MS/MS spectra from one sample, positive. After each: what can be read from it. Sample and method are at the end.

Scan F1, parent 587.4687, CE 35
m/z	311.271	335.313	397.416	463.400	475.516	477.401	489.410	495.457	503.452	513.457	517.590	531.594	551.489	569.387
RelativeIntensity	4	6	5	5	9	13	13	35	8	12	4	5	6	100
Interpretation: Ion formula probably C37H63O5+. This scan alone may not settle the call. Much of the strong signal is not assigned to this ion. Eluted at 2459 s.

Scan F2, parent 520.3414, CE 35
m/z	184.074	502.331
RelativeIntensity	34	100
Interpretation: Probably LPC 18:2, C26H50NO7P, as [M+H]+. (p = 0.72). Eluted at 2426 s.
Fragment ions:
502.331 C26H49NO6P+ loss of H2O

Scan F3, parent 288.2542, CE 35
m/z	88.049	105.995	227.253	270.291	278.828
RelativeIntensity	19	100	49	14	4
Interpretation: Ion formula probably C16H34NO3+. This scan alone may not settle the call. Much of the strong signal is not assigned to this ion. Eluted at 2426 s.

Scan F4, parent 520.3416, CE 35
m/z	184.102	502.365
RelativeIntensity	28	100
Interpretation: Ion formula probably C26H51NO7P+. This scan alone may not settle the call. Much of the strong signal is not assigned to this ion. Eluted at 2428 s.

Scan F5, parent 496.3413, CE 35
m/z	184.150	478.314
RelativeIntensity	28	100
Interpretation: Ion formula probably C24H51NO7P+. This scan alone may not settle the call. Much of the strong signal is not assigned to this ion. Eluted at 2530 s.

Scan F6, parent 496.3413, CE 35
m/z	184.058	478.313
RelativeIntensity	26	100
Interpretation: Ion formula probably C24H51NO7P+. This scan alone may not settle the call. Much of the strong signal is not assigned to this ion. Eluted at 2532 s.

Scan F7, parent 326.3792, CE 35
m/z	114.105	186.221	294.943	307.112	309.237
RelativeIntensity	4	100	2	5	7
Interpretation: [M]+ of C22H48N; a weak lead is Didecyl-dimethylammonium, CCCCCCCCCC[N+](C)(C)CCCCCCCCCC or something close to it. (p = 0.64). Eluted at 2520 s.
Fragment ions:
186.221 C12H28N+
Ranked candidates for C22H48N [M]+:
Didecyl-dimethylammonium, CCCCCCCCCC[N+](C)(C)CCCCCCCCCC (64%)
not listed (36%)

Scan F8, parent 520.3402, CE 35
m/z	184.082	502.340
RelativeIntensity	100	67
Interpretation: Ion formula probably C26H51NO7P+. This scan alone may not settle the call. Eluted at 2393 s.

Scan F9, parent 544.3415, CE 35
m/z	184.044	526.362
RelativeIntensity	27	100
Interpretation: Ion formula probably C28H51NO7P+. This scan alone may not settle the call. Much of the strong signal is not assigned to this ion. Eluted at 2426 s.

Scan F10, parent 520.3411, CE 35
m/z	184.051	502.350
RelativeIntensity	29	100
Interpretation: Ion formula probably C26H51NO7P+. This scan alone may not settle the call. Much of the strong signal is not assigned to this ion. Eluted at 2424 s.

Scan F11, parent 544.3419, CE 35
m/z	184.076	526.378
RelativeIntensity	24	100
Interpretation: Ion formula probably C28H51NO7P+. This scan alone may not settle the call. Much of the strong signal is not assigned to this ion. Eluted at 2428 s.

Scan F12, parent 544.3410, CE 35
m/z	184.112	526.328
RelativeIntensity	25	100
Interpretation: Ion formula probably C28H51NO7P+. This scan alone may not settle the call. (p = 0.75). Eluted at 2422 s.
Fragment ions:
526.328 C28H49NO6P+ loss of H2O
184.112 C13H14N+

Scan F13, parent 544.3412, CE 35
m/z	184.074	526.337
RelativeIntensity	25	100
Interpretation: Ion formula probably C28H51NO7P+. This scan alone may not settle the call. Eluted at 2424 s.

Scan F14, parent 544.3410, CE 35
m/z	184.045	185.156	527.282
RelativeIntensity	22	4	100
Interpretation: Ion formula probably C28H51NO7P+. This scan alone may not settle the call. Much of the strong signal is not assigned to this ion. Eluted at 2422 s.

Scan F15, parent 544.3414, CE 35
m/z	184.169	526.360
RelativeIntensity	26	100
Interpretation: Ion formula probably C28H51NO7P+. This scan alone may not settle the call. Much of the strong signal is not assigned to this ion. Eluted at 2419 s.

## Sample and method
Listed for the study as a whole: Physcomitrium patens, blank sample
Acquired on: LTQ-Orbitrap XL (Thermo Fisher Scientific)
Sample: strain: Gransden; tissue: gametophore; organism: Physcomitrium patens; treatment: 18O treatment
Data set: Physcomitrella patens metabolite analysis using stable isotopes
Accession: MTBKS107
